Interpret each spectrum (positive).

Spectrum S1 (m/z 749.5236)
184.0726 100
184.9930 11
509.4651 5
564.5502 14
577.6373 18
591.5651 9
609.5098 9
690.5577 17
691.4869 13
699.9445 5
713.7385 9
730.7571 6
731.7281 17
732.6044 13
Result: Tentatively the lipid SM 37:7;O3 (C42H73N2O7P, [M+H]+). Estimated probability 0.58. RT 3003 s.
Fragment ions: 564.5502: C40H70N+ | 509.4651: C31H61N2O3+ | 184.0726: C5H15NO4P+

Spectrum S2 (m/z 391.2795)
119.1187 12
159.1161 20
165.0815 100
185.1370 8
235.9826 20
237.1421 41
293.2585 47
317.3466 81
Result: Fragments with one fitting formula: 159.1161 C12H15+, 119.1187 C5H15N2O+. Formula: undetermined. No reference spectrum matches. RT 3954 s.

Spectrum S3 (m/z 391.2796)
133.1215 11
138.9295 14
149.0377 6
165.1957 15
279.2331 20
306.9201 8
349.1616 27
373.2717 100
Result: Candidate ion formulas, none certain: C19H39N2O6+, score 0.91. Top candidate: [M+H]+ of C19H38N2O6. Under C19H39N2O6+: main product ions: 373.2717 C19H37N2O5+, 279.2331 C18H31O2+, 133.1215 C7H17O2+. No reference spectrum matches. RT 2989 s.

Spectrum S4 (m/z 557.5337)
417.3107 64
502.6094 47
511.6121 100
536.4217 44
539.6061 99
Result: Reads as inorganic or metal-containing ion. Estimated probability 0.65. RT 3807 s.

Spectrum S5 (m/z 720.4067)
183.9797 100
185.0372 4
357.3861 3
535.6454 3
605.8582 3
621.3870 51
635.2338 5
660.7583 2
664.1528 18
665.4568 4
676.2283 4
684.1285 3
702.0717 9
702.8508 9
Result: Candidate ion formulas, none certain: C35H63NO12P+, score 0.09. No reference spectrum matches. RT 2321 s.

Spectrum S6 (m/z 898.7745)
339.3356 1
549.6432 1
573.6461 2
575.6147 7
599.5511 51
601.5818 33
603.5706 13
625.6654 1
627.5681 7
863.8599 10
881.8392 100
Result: Best ion formula, uncertain: C57H102NO6+. What was isolated is the M+2 isotope of that ion. RT 4200 s.

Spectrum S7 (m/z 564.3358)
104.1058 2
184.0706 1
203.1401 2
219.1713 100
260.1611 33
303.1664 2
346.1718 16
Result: Candidate ion formulas, none certain: C25H51NNaO11+, score 0.14. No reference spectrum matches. RT 2611 s.

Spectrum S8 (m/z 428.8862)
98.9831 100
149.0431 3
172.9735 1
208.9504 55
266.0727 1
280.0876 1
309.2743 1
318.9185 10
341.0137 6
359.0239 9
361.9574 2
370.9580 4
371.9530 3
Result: Reads as inorganic or metal-containing ion. Estimated probability 0.80. RT 2375 s.

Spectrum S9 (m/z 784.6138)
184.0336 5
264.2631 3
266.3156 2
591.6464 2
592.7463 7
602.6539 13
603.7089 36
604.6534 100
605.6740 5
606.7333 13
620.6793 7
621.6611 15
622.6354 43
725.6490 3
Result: Best ion formula, uncertain: C45H85NO7P+. What was isolated is the M+2 isotope of that ion. RT 3642 s.

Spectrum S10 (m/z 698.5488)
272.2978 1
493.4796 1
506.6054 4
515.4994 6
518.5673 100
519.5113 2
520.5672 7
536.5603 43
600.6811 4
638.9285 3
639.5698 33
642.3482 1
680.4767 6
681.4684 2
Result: Reads as inorganic or metal-containing ion. Estimated probability 0.65. RT 2446 s.

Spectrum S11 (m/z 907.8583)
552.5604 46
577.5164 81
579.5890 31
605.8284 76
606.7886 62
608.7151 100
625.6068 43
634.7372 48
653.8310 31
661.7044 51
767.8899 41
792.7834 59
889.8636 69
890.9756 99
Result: Best ion formula, uncertain: C58H113O6+. What was isolated is the M+2 isotope of that ion. RT 4374 s.

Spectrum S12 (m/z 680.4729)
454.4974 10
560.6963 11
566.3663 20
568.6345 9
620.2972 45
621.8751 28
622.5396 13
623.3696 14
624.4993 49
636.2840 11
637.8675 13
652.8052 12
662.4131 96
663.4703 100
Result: Best ion formula, uncertain: C38H66NO9+. RT 4789 s.

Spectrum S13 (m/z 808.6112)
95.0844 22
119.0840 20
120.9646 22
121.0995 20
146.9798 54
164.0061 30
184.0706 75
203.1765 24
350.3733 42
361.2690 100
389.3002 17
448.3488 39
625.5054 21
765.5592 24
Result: Formula: undetermined. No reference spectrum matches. RT 3825 s.

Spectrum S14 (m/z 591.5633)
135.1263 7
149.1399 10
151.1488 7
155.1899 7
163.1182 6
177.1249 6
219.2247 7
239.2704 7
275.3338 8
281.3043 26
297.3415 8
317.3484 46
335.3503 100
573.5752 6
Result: Fragments with one fitting formula: 151.1488 C11H19+, 149.1399 C5H17N4O+. Formula: undetermined. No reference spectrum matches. RT 3919 s.

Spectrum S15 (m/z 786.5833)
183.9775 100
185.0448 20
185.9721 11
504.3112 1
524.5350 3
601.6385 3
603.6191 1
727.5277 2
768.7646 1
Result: Best ion formula, uncertain: C44H83NO8P+. What was isolated is the M+2 isotope of that ion. Estimated probability 0.50. RT 3234 s.

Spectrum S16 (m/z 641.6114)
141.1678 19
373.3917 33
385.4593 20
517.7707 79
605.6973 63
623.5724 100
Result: Reads as inorganic or metal-containing ion. Estimated probability 0.65. RT 3920 s.

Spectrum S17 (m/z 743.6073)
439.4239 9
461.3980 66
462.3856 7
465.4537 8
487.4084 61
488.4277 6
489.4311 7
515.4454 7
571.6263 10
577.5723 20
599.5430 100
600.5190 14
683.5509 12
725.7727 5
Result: Candidate ion formulas, none certain: C42H84N2O6P+, score 0.33. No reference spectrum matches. RT 4057 s.

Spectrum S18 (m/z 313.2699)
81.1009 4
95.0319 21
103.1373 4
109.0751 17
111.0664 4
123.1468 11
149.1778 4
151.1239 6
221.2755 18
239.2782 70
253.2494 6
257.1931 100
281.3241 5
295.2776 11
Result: Fragments with one fitting formula: 109.0751 C6H9N2+. Formula: undetermined. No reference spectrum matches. RT 2861 s.

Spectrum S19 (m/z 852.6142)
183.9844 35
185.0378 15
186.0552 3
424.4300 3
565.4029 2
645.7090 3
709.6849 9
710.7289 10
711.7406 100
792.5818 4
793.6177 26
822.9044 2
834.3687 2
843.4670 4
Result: Best ion formula, uncertain: C46H88NNaO9P+. This ion alone may not settle the call. RT 3747 s.

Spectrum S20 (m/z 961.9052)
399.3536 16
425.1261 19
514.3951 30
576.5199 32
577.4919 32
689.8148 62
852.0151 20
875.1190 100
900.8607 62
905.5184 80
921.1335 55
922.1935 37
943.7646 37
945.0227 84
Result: Best ion formula, uncertain: C61H118NO6+. What was isolated is the M+1 isotope of that ion. RT 4409 s.

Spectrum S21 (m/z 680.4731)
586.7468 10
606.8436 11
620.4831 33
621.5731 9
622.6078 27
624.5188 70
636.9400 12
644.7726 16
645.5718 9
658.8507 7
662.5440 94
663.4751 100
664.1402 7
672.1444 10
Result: Best ion formula, uncertain: C38H66NO9+. RT 4589 s.

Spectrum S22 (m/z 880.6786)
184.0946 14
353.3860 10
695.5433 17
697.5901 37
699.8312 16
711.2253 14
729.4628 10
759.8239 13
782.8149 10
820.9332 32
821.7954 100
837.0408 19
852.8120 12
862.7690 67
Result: Best ion formula, uncertain: C51H95NO8P+. Much of the strong signal is not assigned to this ion. RT 3631 s.

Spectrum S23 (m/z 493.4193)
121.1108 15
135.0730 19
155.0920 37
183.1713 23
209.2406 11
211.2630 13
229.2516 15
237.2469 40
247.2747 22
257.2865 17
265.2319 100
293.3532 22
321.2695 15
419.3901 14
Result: Fragments with one fitting formula: 155.0920 C6H11N4O+. Formula: undetermined. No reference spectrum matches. RT 4124 s.

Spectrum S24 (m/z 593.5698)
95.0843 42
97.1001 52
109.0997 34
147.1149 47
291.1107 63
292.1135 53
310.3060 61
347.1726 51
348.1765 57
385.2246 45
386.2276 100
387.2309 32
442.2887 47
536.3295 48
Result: Formula: undetermined. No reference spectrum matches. RT 3933 s.

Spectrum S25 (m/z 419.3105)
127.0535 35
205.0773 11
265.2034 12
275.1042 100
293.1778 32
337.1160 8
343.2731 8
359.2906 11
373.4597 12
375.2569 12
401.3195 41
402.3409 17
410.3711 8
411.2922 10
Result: Mass differences fit C2H4O2 to 359.2906. Fragments with one fitting formula: 127.0535 C10H7+. Formula: undetermined. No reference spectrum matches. RT 2822 s.

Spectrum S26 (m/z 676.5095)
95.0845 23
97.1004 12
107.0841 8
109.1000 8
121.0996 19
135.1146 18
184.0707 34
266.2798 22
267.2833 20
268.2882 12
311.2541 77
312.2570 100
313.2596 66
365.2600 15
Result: Fragments with one fitting formula: 97.1004 C7H13+. Formula: undetermined. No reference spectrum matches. RT 3318 s.

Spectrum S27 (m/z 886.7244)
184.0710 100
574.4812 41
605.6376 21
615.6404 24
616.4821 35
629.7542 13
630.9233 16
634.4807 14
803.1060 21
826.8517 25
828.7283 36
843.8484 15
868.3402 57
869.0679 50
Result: Best ion formula, uncertain: C51H101NO8P+. RT 4002 s.

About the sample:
Organism or sample type: Homo sapiens
Instrument: LTQ Orbitrap Velos
Preparation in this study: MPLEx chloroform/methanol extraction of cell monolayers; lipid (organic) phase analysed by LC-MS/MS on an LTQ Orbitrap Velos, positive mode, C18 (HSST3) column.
Study design: Human Calu-3 lung cells were infected with pandemic H1N1 influenza virus (Cal04) or mock-infected, and lipids were profiled over a time course. Five biological replicates per condition and time point were collected.
Treatment: mock infection
Material: cultured lung cells, lipid extract
Strain: Calu-3
Method: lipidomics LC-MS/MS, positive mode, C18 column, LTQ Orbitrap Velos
Time: 48 h
Extract: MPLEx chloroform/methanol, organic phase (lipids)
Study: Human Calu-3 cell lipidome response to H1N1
Tags: omics, lipidomics, H7N9
